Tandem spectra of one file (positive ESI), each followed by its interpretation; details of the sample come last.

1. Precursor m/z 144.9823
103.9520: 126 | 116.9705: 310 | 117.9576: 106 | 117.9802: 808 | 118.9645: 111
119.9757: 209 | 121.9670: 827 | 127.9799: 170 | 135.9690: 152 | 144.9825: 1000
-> Reads as inorganic or metal-containing ion. RT 598 s.

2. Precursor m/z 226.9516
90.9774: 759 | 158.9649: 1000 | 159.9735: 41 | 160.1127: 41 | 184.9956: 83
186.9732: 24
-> Reads as inorganic or metal-containing ion. RT 596 s.

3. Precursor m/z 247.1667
124.0873: 1000 C6H10N3+ (loss of C6H9N3) | 125.0903: 77 | 165.1161: 54 | 189.1160: 20 | 206.1397: 49 C10H16N5+ (loss of C2H3N)
247.1667: 729 C12H19N6+ (precursor)
-> Ion formula C12H19N6+; adduct and structure open. This scan alone may not settle the call. RT 597 s.

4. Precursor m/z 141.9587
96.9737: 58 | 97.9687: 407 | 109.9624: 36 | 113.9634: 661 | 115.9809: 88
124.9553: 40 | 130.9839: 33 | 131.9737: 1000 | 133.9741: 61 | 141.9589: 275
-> Reads as inorganic or metal-containing ion. RT 601 s.

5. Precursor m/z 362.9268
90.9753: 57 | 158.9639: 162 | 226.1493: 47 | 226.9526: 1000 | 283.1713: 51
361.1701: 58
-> Reads as inorganic or metal-containing ion. RT 596 s.

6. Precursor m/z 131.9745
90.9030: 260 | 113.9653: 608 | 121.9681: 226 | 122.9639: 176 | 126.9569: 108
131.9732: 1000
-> Likely iron adduct ion: FeC2H6NO2+. This scan alone may not settle the call. RT 599 s.

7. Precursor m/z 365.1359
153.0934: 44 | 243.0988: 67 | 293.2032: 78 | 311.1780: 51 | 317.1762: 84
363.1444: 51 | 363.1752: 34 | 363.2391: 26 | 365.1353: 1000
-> Tentative composition C20H22NaO5+. This ion alone may not settle the call. RT 593 s.

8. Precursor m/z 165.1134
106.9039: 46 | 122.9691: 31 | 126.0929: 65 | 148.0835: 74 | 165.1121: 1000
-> Tentative composition C8H13N4+. This scan alone may not settle the call. RT 597 s.

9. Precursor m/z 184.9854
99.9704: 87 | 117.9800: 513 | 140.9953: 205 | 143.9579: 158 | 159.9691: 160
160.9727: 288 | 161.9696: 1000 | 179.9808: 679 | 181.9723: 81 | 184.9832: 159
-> Reads as inorganic or metal-containing ion. RT 599 s.

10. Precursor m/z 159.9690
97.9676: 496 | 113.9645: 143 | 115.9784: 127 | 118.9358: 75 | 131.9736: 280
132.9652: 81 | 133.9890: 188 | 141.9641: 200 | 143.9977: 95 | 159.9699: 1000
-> Tentative composition C4H2NO4S+. This scan alone may not settle the call. RT 601 s.

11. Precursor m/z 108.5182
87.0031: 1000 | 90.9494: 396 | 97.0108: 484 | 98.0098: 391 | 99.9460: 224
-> Reads as inorganic or metal-containing ion. This scan alone may not settle the call. RT 599 s.

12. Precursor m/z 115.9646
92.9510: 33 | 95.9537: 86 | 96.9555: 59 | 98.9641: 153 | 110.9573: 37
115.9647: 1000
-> Reads as inorganic or metal-containing ion. This scan alone may not settle the call. RT 598 s.

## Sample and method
Mass spectrometer: maXis
Study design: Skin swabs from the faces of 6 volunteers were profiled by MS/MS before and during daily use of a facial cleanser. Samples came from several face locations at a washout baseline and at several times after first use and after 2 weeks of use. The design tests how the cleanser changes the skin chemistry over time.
Run type: blank
Title: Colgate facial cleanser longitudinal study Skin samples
